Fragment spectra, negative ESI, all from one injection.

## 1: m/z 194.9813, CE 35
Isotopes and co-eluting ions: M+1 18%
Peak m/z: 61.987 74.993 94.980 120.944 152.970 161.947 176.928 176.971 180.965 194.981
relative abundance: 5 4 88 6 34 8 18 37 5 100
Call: Likely inorganic or metal-containing ion. Retention time: 9.3 min.

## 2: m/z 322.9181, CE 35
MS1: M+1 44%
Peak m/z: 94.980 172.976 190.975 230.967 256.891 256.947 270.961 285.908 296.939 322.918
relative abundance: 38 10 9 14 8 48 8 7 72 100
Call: Likely inorganic or metal-containing ion. Retention time: 9.3 min.

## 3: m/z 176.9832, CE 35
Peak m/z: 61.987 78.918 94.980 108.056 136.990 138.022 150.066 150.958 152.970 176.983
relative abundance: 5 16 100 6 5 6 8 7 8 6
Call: Likely inorganic or metal-containing ion. Retention time: 9.5 min.

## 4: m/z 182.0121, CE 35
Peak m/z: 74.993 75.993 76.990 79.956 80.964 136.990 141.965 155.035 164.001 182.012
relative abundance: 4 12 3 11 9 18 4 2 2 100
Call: No confident formula. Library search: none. Retention time: 9.6 min.

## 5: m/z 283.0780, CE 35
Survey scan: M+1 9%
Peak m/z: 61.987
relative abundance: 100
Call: Tentative formulas, best first: C8H15N2O9- (69% of fragment height). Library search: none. Retention time: 10.0 min.

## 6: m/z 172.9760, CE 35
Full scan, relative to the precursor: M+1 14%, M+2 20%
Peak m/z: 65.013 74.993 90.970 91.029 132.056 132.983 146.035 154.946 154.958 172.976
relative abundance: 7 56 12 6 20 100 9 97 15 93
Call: No confident formula. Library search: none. Retention time: 10.0 min.

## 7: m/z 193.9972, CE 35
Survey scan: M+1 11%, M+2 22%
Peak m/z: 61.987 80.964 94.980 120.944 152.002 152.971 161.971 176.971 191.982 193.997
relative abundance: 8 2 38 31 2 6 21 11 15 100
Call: Likely inorganic or metal-containing ion. Retention time: 10.2 min.

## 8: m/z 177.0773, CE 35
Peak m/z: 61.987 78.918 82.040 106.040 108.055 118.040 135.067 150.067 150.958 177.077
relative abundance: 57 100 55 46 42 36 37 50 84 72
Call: Fragments with one fitting formula: 118.040 C6H4N3-, 108.055 C5H6N3-, 106.040 C5H4N3-, 82.040 C3H4N3-. No confident formula. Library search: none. Retention time: 10.3 min.

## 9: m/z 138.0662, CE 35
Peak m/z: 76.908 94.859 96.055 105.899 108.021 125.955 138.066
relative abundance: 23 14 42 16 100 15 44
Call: Mass differences fit C2H2O to 96.055. Fragments with one fitting formula: 96.055 C4H6N3-. No confident formula. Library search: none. Retention time: 10.3 min.

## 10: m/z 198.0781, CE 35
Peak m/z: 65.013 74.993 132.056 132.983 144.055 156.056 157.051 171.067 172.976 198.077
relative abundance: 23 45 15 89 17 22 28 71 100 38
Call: Fragments with one fitting formula: 144.055 C8H6N3-. No confident formula. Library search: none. Retention time: 10.3 min.

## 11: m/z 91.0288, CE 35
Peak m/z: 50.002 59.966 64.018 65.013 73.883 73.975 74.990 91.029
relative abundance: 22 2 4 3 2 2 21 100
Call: Fragments with one fitting formula: 64.018 C4H2N-. No confident formula. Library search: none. The spectrum may be mixed. Retention time: 10.4 min.

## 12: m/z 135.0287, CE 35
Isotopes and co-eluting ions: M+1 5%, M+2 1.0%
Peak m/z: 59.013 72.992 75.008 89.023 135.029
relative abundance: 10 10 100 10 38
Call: Mass differences fit C2H4O2 to 75.008. Fragments with one fitting formula: 89.023 C3H5O3-, 75.008 C2H3O3-, 72.992 C2HO3-, 59.013 C2H3O2-. No confident formula. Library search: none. Retention time: 10.5 min.

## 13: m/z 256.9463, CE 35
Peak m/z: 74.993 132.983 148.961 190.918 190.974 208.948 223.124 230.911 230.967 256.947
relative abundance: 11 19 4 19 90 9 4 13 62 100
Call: Likely inorganic or metal-containing ion. Retention time: 10.5 min.

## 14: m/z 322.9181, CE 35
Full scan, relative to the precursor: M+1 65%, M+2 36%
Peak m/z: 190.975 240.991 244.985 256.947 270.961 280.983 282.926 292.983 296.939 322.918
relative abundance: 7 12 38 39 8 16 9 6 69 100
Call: Likely inorganic or metal-containing ion. Retention time: 10.6 min.

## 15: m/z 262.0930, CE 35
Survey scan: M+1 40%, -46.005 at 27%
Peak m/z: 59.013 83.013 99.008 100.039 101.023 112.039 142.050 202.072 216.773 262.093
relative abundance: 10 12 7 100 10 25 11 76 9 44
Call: Mass differences fit C6H10O5 to 100.039, C8H13NO5 to 59.013. Fragments with one fitting formula: 112.039 C5H6NO2-, 101.023 C4H5O3-, 100.039 C4H6NO2-, 99.008 C4H3O3-, 83.013 C4H3O2-, 59.013 C2H3O2-. No confident formula. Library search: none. Retention time: 10.7 min.

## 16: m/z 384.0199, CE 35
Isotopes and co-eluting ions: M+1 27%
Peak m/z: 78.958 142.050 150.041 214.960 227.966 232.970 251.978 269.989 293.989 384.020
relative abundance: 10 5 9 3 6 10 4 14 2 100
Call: Fragments with one fitting formula: 142.050 C6H8NO3-. No confident formula. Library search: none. Retention time: 10.8 min.

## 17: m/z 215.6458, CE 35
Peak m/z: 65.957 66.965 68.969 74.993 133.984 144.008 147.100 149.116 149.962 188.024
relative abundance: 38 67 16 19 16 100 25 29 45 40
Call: No confident formula. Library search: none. Retention time: 10.8 min.

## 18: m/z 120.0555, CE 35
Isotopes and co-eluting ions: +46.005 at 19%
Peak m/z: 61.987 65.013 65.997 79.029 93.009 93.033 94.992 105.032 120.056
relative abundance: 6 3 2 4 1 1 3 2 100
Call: Fragments with one fitting formula: 93.033 C6H5O-, 79.029 C4H3N2-. Possible markers: 93.033 (phenolate). No confident formula. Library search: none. Retention time: 10.8 min.

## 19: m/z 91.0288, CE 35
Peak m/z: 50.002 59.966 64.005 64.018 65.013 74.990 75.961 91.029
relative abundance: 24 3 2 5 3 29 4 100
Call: Fragments with one fitting formula: 64.018 C4H2N-. No confident formula. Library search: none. The spectrum may be mixed. Retention time: 10.9 min.

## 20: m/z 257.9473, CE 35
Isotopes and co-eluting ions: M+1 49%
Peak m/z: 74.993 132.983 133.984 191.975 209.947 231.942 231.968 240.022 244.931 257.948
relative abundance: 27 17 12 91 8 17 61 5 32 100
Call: Likely inorganic or metal-containing ion. Retention time: 11.0 min.

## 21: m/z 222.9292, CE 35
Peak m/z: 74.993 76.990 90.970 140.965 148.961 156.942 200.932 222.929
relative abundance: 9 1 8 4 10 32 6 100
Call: Likely inorganic or metal-containing ion. Retention time: 11.0 min.

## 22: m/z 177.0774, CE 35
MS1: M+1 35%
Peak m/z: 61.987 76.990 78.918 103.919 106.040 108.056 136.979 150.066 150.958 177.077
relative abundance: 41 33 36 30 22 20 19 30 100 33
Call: Fragments with one fitting formula: 108.056 C5H6N3-, 106.040 C5H4N3-. No confident formula. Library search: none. Retention time: 11.1 min.

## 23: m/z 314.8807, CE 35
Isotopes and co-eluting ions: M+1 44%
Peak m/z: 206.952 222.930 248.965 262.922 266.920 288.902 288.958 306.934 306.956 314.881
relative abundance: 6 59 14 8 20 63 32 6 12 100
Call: Likely inorganic or metal-containing ion. Retention time: 11.1 min.

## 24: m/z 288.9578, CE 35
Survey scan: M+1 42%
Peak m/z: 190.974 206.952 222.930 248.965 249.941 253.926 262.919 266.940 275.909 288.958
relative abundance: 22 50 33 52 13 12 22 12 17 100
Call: Likely inorganic or metal-containing ion. Retention time: 11.2 min.

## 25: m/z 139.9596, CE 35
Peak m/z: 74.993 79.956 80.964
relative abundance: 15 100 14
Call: Likely inorganic or metal-containing ion. Retention time: 11.2 min.

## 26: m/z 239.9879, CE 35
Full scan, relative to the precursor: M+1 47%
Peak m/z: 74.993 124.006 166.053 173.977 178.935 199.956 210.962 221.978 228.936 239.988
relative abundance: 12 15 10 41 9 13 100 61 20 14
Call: Likely inorganic or metal-containing ion. Retention time: 11.3 min.

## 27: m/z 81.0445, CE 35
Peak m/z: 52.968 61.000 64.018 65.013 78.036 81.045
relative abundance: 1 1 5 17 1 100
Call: Mass differences fit NH3 to 64.018. Fragments with one fitting formula: 64.018 C4H2N-. No confident formula. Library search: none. Retention time: 11.5 min.

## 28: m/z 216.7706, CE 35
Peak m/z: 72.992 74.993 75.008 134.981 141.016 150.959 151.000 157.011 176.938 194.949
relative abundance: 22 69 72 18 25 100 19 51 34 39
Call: No confident formula. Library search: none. Retention time: 11.6 min.

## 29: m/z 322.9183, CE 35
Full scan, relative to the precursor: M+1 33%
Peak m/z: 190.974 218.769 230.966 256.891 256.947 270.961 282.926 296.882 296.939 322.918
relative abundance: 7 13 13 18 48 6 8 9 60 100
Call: Likely inorganic or metal-containing ion. Retention time: 11.8 min.

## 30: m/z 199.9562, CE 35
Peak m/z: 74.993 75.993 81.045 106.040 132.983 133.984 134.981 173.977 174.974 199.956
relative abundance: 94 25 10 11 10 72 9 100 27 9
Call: No confident formula. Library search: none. Retention time: 11.8 min.

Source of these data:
MS platform: Q Exactive
Run type: standard
Method: HILIC negative mode DDA
Material: standard mix of compounds in water
Run details: sample source: Standards; chromatography: HILIC; SeQuant ZIC- pHILIC (150 x 2.1mm,5um)
Dataset: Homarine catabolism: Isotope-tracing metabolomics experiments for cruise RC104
